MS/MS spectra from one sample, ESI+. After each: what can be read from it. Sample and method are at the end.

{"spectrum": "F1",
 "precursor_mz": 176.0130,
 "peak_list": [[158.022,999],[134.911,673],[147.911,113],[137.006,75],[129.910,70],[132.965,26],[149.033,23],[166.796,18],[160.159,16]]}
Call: Reads as inorganic or metal-containing ion. This scan alone may not settle the call. (p = 0.78) The spectrum may be mixed. Retention time: 12.5 min. Energy setting: 35.

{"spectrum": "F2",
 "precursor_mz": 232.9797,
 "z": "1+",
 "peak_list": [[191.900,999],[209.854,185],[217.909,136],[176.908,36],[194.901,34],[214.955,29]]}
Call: Reads as inorganic or metal-containing ion. (p = 0.80) The spectrum may be mixed. Retention time: 12.7 min. Energy setting: 35.

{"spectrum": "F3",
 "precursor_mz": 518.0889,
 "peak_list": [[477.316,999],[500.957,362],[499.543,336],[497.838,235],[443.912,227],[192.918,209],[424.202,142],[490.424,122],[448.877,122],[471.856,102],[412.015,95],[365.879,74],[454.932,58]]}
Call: Reads as inorganic or metal-containing ion. (p = 0.65) The spectrum may be mixed. Retention time: 13.1 min. Energy setting: 35.

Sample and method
MS platform: LTQ-FT (Thermo Fisher Scientific)
Sample metadata: a blank or control run
Project: LC-MS analysis of parsley
